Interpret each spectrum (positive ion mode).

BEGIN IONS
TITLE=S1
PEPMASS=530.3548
83.0846 3
89.0580 8
91.0689 3
92.0599 3
128.1093 3
133.0833 10
143.1066 100 C8H15O2+
144.1111 13
146.1052 4
219.9151 3
223.1694 3
275.1863 6 C14H27O5+
296.9361 3
447.3101 3
513.3252 27 C24H49O11+ loss of NH3
514.3364 7
515.3289 5
527.3050 3
528.2623 4
528.3249 6
528.8088 4
530.3552 43 precursor
END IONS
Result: Likely formula C24H48O11 ([M+NH4]+, ion C24H52NO11+). A better scan would help confirm this. Estimated probability 0.90. It comes off at 4.3 min.
Chance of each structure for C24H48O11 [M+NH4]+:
  CCCCCC(=O)OCCOCCOCCOCCOCCOCCOCCOCCOCCO 35%
  CCC(C)CC(=O)OCCOCCOCCOCCOCCOCCOCCOCCOCCO (in silico) 5%
  none of these 60%

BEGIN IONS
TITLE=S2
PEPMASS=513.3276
133.0866 16 C6H13O3+
137.0563 5
142.9008 5
143.1071 100 C8H15O2+
144.1135 15
151.9701 4
154.0521 4
161.1258 4
168.9897 5
177.1165 11
178.1147 5
213.1469 4
222.1297 4
236.1534 4
243.1573 4
246.1233 4
249.1688 4
315.1787 4
450.7818 4
456.7801 4
457.2109 4
510.7766 4
END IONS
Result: Best ion formula, uncertain: C24H49O11+. A better scan would help confirm this. Estimated probability 0.76. It comes off at 4.3 min.

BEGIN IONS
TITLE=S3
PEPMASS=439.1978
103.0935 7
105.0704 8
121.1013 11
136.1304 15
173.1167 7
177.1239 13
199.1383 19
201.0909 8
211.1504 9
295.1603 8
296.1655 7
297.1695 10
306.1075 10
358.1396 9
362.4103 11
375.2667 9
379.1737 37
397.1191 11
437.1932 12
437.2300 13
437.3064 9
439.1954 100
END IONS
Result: Fragments with one fitting formula: 121.1013 C9H13+, 105.0704 C8H9+. It comes off at 4.3 min.

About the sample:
Sample origin: Homo sapiens
Acquired on: maXis impact HD
Method: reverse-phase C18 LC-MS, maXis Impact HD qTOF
Material: stool (fecal swab)
Extract: 90% ethanol-water
Title: American Gut Phase 1 - Metabolomics
Tags: human, stool, fecal, metabolome
MassIVE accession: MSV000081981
